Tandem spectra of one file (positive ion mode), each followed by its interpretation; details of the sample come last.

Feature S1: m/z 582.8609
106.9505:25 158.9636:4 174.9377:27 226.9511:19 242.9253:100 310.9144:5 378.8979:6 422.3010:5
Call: Likely inorganic or metal-containing ion. Eluted at 1.8 min.

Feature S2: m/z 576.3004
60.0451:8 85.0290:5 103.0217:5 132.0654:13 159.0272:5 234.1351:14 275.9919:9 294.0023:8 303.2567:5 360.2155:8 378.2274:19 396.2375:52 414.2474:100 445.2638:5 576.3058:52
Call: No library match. Formula: undetermined. Losses from the precursor: C6H10O5 to 414.2474, C6H12O6 to 396.2375. Small ions: 132.0654 C5H10NO3+, 85.0290 C4H5O2+, 60.0451 C2H6NO+. Eluted at 1.9 min.

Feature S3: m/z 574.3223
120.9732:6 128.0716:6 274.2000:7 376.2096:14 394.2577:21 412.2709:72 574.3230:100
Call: Likely formula C28H47NO11 ([M+H]+, ion C28H48NO11+). Eluted at 2.0 min.

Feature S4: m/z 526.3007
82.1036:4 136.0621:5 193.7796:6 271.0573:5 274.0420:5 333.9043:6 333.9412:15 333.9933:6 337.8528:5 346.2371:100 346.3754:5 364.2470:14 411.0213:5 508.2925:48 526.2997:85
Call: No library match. Candidate ion formulas, none certain: C27H44NO9+ (48% of fragment height). If right, neutral C27H43NO9, [M+H]+. If C27H44NO9+: fragments: 508.2925 C27H42NO8+, 346.2371 C21H32NO3+. Losses from the precursor: C6H10O5 to 364.2470, C6H12O6 to 346.2371. Eluted at 2.0 min.

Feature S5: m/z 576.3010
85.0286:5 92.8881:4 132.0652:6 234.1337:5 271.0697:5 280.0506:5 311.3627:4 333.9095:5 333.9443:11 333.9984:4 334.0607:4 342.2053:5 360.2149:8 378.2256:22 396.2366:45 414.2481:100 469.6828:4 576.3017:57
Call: Likely formula C27H45NO12 ([M+H]+, ion C27H46NO12+). Eluted at 3.3 min.
Ranked candidates for C27H45NO12 [M+H]+: OCC1NC(C(O)C(O)CCCCCCC(O)C(O)c2ccccc2)C(OC2OC(CO)C(O)C(O)C2O)C1O (10%) | OCC1NC(C(O)CCCCCCC(O)C(O)Cc2ccc(O)cc2)C(OC2OC(CO)C(O)C(O)C2O)C1O (in silico) (4%) | none of these (86%)

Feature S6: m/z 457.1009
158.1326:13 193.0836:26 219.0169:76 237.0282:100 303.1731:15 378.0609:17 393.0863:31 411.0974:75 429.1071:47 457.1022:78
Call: Likely metal adduct ion. Eluted at 3.6 min.

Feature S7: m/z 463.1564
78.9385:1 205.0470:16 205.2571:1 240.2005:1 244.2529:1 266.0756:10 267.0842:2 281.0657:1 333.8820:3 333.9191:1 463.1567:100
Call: [M+Na]+ of C21H28O10; best candidate, uncertain: COc1cc(C(O)C(CO)Oc2c(OC)cc(C(O)C(O)CO)cc2OC)ccc1O. Eluted at 3.6 min.
Ranked candidates for C21H28O10 [M+Na]+: COc1cc(C(O)C(CO)Oc2c(OC)cc(C(O)C(O)CO)cc2OC)ccc1O (58%) | none of these (42%)

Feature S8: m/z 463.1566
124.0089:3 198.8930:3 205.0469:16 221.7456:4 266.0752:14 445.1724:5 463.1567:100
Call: [M+Na]+ of C21H28O10; best candidate, uncertain: COc1cc(C(O)C(CO)Oc2c(OC)cc(C(O)C(O)CO)cc2OC)ccc1O. A better scan would help confirm this. Eluted at 3.6 min.
Ranked candidates for C21H28O10 [M+Na]+: COc1cc(C(O)C(CO)Oc2c(OC)cc(C(O)C(O)CO)cc2OC)ccc1O (55%) | none of these (45%)

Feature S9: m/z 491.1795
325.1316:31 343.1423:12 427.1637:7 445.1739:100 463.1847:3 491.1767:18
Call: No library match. Candidate ion formulas, none certain: C25H28N2NaO7+ (100% of fragment height). Losses from the precursor: CH2O2 to 445.1739. Eluted at 3.6 min.

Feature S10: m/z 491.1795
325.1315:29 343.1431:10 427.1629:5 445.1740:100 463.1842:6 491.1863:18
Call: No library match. Candidate ion formulas, none certain: C27H27N2O7+ (86% of fragment height); C25H28N2NaO7+ (86% of fragment height); C18H35O13S+ (86% of fragment height). Losses from the precursor: CH2O2 to 445.1740. Eluted at 3.6 min.

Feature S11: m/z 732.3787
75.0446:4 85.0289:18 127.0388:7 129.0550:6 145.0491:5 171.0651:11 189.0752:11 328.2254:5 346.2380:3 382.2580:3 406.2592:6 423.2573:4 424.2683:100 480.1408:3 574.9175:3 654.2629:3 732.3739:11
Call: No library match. Candidate ion formulas, none certain: C35H58NO15+ (80% of fragment height). If right, neutral C35H54O15, [M+NH4]+. Small ions: 129.0550 C6H9O3+, 85.0289 C4H5O2+. Eluted at 3.7 min.

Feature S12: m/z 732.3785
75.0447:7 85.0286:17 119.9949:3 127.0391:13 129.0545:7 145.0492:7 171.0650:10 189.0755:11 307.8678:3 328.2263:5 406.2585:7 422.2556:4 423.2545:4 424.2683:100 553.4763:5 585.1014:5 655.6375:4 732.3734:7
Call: Tentative composition C35H58NO15+. A better scan would help confirm this. Eluted at 3.8 min.

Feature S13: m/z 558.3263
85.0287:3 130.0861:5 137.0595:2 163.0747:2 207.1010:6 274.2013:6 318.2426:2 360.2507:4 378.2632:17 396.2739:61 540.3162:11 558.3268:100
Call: Tentative composition C28H48NO10+. Eluted at 3.8 min.

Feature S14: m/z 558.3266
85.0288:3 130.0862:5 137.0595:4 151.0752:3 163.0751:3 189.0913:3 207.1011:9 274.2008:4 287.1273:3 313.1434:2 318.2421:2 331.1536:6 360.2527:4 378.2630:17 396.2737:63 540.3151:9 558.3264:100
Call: Tentative composition C28H48NO10+. Eluted at 3.8 min.

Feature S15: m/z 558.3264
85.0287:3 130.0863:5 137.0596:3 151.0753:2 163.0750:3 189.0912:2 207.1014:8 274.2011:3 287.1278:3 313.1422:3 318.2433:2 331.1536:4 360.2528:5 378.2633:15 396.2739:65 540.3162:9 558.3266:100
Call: Tentative composition C28H48NO10+. Eluted at 3.9 min.

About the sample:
Source: Tilia americana
MS platform: Orbitrap Fusion
Sample metadata: material: leaf; setting: botanical garden, adult live plants
Study: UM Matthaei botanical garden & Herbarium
